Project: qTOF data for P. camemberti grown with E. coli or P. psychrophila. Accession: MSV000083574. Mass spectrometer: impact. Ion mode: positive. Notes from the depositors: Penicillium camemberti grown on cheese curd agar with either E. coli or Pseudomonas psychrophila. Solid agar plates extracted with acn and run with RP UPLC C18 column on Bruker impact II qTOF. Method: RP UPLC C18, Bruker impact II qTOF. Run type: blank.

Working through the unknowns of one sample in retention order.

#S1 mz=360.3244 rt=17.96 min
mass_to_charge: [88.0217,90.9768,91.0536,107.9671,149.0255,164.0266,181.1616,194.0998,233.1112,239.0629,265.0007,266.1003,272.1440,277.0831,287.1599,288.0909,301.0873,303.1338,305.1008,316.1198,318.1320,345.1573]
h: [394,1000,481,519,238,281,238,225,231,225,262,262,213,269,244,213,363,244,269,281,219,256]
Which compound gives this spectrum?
Best ion formula, uncertain: C22H43NNaO+. This ion alone may not settle the call. Some main peaks are unassigned, so the spectrum may be mixed.

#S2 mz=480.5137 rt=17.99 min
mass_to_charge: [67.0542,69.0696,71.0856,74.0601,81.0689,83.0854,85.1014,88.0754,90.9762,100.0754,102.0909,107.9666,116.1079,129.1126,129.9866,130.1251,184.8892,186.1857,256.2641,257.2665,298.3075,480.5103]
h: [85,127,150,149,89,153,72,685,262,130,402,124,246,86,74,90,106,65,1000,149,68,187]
assignment: ["C5H7+","C5H9+","C5H11+","C3H8NO+",null,"C6H11+","C6H13+","C4H10NO+",null,"C5H10NO+","C5H12NO+",null,"C6H14NO+",null,null,null,null,"C11H24NO+","C16H34NO+",null,null,"C32H66NO+ precursor"]
Identity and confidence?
Likely formula C32H65NO ([M+H]+, ion C32H66NO+). Estimated probability 0.77.
Possible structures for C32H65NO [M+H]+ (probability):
- 0.29 N-hexadecylhexadecanamide, CCCCCCCCCCCCCCCCNC(=O)CCCCCCCCCCCCCCC
- 0.03 N-octadecyltetradecanamide, CCCCCCCCCCCCCCCCCCNC(=O)CCCCCCCCCCCCC
- 0.68 other

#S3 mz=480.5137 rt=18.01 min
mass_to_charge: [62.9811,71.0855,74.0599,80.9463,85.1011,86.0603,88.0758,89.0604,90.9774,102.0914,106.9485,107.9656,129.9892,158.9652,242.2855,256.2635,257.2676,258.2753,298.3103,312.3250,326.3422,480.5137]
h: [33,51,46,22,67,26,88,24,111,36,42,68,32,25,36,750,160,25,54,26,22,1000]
assignment: [null,"C5H11+","C3H8NO+",null,"C6H13+",null,"C4H10NO+",null,null,"C5H12NO+",null,null,null,null,"C16H36N+","C16H34NO+",null,null,"C19H40NO+",null,null,"C32H66NO+ precursor"]
Identity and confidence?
Likely formula C32H65NO ([M+H]+, ion C32H66NO+). Estimated probability 0.74.
Possible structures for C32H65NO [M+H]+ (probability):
- 0.45 N-hexadecylhexadecanamide, CCCCCCCCCCCCCCCCNC(=O)CCCCCCCCCCCCCCC
- 0.55 other
